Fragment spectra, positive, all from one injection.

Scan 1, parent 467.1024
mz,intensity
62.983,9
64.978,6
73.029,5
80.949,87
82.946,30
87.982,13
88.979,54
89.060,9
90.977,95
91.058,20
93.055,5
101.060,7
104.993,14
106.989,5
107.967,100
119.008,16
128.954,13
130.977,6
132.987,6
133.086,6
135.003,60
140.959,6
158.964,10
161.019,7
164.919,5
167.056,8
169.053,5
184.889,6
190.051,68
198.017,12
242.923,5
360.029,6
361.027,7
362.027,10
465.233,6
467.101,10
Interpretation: Small ions: 101.060 C5H9O2+, 89.060 C4H9O2+. tR 116 s.

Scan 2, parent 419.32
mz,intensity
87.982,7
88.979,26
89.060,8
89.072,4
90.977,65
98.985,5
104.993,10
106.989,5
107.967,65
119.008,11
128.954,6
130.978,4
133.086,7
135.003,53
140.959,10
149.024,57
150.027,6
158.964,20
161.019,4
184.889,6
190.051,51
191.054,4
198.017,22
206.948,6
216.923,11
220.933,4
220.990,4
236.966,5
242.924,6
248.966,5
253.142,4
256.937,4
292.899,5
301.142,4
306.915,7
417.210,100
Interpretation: Small ions: 89.060 C4H9O2+. tR 117 s.

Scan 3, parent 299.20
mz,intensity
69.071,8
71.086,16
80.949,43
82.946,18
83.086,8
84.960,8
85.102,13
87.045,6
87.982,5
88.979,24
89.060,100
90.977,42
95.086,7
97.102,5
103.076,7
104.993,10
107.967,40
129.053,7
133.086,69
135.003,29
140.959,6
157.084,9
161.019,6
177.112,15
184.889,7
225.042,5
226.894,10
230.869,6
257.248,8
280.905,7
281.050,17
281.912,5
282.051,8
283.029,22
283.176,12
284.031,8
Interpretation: Small ions: 103.076 C5H11O2+, 97.102 C7H13+, 95.086 C7H11+, 89.060 C4H9O2+, 87.045 C4H7O2+, 85.102 C6H13+, 83.086 C6H11+, 71.086 C5H11+, 69.071 C5H9+. Commonly read as 89.060 (polyethylene glycol unit), though other structures fit. tR 117 s.

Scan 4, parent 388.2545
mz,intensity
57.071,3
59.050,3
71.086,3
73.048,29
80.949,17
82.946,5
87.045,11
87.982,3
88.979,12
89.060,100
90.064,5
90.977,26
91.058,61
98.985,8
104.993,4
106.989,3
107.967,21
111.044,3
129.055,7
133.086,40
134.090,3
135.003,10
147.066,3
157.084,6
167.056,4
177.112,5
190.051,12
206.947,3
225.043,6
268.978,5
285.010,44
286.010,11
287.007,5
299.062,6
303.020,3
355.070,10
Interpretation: Small ions: 129.055 C6H9O3+, 89.060 C4H9O2+, 87.045 C4H7O2+. Commonly read as 89.060 (polyethylene glycol unit), though other structures fit. tR 120 s.

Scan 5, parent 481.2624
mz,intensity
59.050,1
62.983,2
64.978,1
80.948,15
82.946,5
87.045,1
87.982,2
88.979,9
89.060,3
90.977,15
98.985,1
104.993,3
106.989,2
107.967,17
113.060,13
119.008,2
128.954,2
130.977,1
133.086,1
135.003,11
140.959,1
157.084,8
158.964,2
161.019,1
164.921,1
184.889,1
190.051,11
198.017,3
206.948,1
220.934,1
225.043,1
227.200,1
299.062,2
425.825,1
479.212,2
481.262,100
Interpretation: Small ions: 113.060 C6H9O2+, 89.060 C4H9O2+, 87.045 C4H7O2+. Commonly read as 89.060 (polyethylene glycol unit), though other structures fit. tR 122 s.

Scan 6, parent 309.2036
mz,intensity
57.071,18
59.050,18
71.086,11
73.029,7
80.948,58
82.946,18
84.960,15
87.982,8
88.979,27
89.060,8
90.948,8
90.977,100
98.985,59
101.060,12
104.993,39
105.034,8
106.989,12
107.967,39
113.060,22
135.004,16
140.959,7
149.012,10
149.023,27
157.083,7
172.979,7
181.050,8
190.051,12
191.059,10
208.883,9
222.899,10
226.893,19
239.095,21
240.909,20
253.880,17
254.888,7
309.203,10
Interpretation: Small ions: 113.060 C6H9O2+, 101.060 C5H9O2+, 89.060 C4H9O2+, 73.029 C3H5O2+, 71.086 C5H11+, 59.050 C3H7O+. tR 122 s.

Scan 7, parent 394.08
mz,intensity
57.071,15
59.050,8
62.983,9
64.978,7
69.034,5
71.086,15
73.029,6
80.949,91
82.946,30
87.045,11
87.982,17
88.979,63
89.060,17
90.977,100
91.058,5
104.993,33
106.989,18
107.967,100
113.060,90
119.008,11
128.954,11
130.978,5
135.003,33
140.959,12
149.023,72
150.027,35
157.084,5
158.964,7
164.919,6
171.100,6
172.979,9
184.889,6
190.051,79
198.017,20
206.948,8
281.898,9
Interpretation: Small ions: 113.060 C6H9O2+, 89.060 C4H9O2+, 87.045 C4H7O2+, 73.029 C3H5O2+, 71.086 C5H11+, 69.034 C4H5O+. Commonly read as 89.060 (polyethylene glycol unit), though other structures fit. tR 122 s.

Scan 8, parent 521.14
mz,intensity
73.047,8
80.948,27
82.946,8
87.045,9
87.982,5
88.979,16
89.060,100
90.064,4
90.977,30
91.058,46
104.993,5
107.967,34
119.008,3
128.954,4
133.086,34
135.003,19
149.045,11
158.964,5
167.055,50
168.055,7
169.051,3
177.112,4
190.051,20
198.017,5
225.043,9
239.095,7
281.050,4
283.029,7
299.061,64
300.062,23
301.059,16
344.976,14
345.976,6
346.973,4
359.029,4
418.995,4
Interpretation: Small ions: 89.060 C4H9O2+, 87.045 C4H7O2+. Commonly read as 89.060 (polyethylene glycol unit), though other structures fit. tR 122 s.

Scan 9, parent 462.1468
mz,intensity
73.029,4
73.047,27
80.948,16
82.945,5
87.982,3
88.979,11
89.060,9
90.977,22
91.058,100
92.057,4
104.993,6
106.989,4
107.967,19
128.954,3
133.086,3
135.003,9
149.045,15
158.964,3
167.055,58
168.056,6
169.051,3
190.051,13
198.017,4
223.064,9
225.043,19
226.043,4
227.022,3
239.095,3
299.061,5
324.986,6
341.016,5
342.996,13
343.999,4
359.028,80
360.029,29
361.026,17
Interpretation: Likely siloxane background ion. Confidence 0.95. tR 123 s.

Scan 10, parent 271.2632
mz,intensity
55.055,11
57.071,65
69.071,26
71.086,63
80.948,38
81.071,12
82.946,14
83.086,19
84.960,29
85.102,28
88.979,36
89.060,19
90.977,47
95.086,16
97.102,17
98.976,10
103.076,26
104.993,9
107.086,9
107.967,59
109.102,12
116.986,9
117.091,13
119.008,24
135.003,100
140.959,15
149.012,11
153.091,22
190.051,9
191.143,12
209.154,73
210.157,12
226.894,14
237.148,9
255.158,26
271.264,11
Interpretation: Small ions: 117.091 C6H13O2+, 103.076 C5H11O2+, 97.102 C7H13+, 89.060 C4H9O2+, 85.102 C6H13+, 83.086 C6H11+, 71.086 C5H11+, 69.071 C5H9+. Commonly read as 89.060 (polyethylene glycol unit), though other structures fit. tR 123 s.

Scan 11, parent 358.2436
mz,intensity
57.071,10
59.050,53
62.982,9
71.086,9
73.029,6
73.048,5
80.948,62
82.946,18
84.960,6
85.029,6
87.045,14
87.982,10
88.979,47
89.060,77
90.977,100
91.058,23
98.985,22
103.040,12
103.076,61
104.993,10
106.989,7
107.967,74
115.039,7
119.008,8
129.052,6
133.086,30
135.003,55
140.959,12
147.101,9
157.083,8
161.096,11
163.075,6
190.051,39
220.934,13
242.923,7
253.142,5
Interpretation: Small ions: 115.039 C5H7O3+, 103.076 C5H11O2+, 103.040 C4H7O3+, 89.060 C4H9O2+, 87.045 C4H7O2+, 85.029 C4H5O2+, 73.029 C3H5O2+, 71.086 C5H11+, 59.050 C3H7O+, 57.071 C4H9+. Commonly read as 89.060 (polyethylene glycol unit), though other structures fit. tR 124 s.

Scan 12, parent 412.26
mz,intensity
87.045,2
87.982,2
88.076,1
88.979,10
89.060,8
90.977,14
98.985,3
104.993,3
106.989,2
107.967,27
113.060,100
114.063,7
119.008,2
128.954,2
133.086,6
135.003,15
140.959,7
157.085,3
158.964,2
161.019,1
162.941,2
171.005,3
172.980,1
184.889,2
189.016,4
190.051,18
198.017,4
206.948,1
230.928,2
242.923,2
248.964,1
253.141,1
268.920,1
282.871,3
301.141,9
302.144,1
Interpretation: Small ions: 113.060 C6H9O2+, 89.060 C4H9O2+. tR 125 s.

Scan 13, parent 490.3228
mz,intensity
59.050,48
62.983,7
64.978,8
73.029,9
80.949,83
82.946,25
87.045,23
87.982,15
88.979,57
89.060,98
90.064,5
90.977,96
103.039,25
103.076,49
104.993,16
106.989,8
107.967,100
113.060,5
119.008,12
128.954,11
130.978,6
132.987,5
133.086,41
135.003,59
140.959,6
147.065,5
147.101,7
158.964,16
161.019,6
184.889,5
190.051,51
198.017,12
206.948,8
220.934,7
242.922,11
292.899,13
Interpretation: Small ions: 103.076 C5H11O2+, 103.039 C4H7O3+, 89.060 C4H9O2+, 87.045 C4H7O2+, 73.029 C3H5O2+, 59.050 C3H7O+. Commonly read as 89.060 (polyethylene glycol unit), though other structures fit. tR 128 s.

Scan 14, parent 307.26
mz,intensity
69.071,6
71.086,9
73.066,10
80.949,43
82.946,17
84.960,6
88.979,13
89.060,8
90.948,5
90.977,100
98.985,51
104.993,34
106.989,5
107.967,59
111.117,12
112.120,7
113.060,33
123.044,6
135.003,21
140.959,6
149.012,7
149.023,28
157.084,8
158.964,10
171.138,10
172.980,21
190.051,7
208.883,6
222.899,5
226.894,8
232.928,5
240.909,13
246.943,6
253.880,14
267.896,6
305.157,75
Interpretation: Small ions: 111.117 C8H15+, 89.060 C4H9O2+, 73.066 C4H9O+, 71.086 C5H11+, 69.071 C5H9+. tR 129 s.

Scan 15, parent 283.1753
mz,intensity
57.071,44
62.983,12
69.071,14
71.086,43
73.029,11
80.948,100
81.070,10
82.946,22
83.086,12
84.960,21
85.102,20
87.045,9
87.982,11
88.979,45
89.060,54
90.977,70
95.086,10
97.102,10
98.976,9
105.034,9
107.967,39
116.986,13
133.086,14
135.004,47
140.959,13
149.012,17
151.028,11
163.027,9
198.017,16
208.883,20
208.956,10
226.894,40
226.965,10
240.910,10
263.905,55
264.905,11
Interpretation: Small ions: 89.060 C4H9O2+, 85.102 C6H13+, 83.086 C6H11+, 81.070 C6H9+, 73.029 C3H5O2+, 71.086 C5H11+, 69.071 C5H9+. Commonly read as 89.060 (polyethylene glycol unit), though other structures fit. tR 130 s.

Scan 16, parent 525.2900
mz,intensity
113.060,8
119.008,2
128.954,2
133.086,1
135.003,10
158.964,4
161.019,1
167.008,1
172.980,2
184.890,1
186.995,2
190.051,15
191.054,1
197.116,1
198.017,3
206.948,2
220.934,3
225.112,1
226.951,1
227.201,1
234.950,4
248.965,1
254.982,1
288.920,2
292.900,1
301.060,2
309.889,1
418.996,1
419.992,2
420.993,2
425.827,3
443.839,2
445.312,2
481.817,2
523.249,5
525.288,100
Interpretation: Small ions: 113.060 C6H9O2+. tR 130 s.

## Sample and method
Species: Theonella swinhoei
MS platform: Q Exactive
Sample metadata: material: whole sponge; strain: yellow chemotype
Project: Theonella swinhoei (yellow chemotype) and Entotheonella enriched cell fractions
